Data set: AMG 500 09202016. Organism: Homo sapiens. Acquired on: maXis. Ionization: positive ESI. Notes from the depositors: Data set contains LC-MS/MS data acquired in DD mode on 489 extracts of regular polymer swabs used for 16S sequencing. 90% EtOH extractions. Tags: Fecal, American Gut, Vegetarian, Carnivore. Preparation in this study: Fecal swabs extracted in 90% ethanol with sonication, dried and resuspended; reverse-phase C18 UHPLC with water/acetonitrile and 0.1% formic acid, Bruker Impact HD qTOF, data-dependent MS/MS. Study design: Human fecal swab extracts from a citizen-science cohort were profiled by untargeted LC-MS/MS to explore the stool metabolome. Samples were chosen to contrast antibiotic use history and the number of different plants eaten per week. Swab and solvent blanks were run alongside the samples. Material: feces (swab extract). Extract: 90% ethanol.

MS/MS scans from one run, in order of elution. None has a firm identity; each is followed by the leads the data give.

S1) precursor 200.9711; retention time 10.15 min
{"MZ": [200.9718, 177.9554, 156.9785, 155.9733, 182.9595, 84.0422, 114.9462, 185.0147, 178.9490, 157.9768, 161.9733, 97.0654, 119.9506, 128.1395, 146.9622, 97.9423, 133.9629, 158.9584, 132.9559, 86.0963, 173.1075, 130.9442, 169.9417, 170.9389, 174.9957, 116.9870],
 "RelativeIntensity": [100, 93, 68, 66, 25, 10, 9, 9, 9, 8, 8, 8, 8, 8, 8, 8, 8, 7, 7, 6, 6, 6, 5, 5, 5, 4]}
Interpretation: Reads as inorganic or metal-containing ion. (p = 0.80)

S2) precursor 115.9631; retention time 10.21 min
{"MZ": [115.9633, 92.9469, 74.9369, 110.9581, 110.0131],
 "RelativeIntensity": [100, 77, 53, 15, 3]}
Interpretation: Reads as inorganic or metal-containing ion. (p = 0.80)

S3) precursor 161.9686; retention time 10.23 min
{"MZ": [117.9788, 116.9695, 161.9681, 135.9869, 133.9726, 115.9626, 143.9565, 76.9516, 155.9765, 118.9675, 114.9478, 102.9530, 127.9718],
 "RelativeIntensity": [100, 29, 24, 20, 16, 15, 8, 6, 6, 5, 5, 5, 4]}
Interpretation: Reads as inorganic or metal-containing ion. (p = 0.80)

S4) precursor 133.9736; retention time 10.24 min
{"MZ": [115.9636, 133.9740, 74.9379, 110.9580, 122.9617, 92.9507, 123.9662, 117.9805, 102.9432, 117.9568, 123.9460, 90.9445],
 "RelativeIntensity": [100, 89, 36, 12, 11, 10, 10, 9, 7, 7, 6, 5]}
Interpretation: Reads as inorganic or metal-containing ion. (p = 0.80)

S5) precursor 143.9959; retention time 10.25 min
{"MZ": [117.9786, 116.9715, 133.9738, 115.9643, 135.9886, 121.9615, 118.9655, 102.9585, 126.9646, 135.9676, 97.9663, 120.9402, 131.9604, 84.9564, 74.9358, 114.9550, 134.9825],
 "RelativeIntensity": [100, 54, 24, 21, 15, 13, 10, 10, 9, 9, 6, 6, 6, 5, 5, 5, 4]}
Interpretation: Reads as inorganic or metal-containing ion. (p = 0.80)

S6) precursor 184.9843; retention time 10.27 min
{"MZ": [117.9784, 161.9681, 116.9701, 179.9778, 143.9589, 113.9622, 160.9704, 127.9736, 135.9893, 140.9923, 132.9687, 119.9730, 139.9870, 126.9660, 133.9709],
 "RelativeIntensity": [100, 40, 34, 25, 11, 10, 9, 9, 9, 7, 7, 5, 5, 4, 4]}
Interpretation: Reads as inorganic or metal-containing ion. (p = 0.80)

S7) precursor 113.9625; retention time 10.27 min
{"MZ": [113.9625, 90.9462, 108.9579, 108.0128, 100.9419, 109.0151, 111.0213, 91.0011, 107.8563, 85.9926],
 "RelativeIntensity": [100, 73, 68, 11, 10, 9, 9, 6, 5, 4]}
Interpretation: Probably not a sample metabolite as such: iron adduct ion, FeC2H4NO+. (p = 0.96)

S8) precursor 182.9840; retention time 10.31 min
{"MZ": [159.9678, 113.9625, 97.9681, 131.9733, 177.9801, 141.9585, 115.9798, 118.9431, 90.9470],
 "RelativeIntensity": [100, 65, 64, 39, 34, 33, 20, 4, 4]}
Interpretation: Reads as inorganic or metal-containing ion. (p = 0.80)

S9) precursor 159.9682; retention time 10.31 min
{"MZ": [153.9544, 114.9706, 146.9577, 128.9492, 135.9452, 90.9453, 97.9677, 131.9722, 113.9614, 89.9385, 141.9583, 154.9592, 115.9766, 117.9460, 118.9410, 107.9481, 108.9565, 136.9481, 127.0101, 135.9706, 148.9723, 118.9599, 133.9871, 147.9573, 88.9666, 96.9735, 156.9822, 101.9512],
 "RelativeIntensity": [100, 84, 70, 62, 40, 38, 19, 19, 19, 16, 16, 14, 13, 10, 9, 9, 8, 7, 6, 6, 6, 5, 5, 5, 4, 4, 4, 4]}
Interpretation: Reads as inorganic or metal-containing ion. (p = 0.80)

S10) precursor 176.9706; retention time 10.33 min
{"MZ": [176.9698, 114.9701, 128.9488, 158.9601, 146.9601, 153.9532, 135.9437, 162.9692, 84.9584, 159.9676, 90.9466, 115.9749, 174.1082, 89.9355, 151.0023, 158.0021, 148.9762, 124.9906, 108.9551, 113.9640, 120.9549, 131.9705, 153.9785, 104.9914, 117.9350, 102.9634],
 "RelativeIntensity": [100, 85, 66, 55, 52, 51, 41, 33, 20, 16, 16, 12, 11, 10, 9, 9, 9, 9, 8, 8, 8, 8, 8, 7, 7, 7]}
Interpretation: Reads as inorganic or metal-containing ion. (p = 0.80)

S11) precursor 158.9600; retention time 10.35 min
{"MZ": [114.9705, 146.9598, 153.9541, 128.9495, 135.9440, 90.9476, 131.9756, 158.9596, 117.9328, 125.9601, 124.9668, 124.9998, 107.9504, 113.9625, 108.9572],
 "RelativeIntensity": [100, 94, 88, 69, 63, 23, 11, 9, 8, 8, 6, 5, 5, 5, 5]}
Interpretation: Reads as inorganic or metal-containing ion. (p = 0.80)

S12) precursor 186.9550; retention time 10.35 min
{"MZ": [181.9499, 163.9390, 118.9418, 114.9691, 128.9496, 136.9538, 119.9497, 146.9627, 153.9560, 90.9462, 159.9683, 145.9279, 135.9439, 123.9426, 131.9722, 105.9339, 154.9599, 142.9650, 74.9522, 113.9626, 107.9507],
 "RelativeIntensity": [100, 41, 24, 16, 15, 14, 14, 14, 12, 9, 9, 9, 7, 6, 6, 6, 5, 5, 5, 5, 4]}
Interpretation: Reads as inorganic or metal-containing ion. (p = 0.80)

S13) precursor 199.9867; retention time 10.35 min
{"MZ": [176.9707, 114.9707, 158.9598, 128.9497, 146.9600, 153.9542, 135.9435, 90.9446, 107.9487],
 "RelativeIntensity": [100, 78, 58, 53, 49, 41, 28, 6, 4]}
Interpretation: Reads as inorganic or metal-containing ion. (p = 0.80)

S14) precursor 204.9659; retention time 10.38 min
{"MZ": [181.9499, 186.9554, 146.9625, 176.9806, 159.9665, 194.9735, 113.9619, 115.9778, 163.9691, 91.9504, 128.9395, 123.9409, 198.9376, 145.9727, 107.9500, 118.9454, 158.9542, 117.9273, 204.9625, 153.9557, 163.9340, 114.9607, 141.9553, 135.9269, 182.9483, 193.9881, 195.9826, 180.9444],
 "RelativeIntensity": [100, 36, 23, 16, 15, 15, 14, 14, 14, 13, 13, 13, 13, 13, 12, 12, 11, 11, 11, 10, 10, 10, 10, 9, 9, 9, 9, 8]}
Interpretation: Reads as inorganic or metal-containing ion. (p = 0.65)

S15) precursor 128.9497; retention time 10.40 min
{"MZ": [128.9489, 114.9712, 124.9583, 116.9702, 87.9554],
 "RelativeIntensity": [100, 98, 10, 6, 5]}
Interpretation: Reads as inorganic or metal-containing ion. (p = 0.80)

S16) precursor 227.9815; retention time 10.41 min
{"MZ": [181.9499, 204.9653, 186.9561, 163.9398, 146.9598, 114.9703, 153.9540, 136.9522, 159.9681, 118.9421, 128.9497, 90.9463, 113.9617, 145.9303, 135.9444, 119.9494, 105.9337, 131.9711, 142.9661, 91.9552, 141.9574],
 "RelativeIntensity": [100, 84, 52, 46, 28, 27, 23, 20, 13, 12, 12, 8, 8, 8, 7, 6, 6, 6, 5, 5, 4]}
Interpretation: Reads as inorganic or metal-containing ion. (p = 0.80)

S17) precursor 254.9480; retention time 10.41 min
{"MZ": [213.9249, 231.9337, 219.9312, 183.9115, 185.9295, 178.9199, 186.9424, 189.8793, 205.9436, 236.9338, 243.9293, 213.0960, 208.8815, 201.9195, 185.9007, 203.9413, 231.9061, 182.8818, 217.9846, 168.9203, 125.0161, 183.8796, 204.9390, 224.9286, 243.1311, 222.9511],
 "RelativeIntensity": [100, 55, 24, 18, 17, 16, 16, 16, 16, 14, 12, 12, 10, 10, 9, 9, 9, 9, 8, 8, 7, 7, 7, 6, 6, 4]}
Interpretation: Reads as inorganic or metal-containing ion. (p = 0.65)

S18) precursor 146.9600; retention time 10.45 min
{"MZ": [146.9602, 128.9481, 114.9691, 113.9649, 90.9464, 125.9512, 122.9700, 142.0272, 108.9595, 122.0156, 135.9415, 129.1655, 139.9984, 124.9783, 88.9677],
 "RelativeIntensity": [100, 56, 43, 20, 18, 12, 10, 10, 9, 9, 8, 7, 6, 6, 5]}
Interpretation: Reads as inorganic or metal-containing ion. (p = 0.80)

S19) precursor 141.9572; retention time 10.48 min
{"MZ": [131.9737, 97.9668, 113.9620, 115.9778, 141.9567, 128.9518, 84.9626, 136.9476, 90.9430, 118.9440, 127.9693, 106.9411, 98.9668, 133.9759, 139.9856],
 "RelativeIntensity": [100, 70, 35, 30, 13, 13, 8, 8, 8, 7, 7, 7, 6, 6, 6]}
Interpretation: Reads as inorganic or metal-containing ion. (p = 0.80)
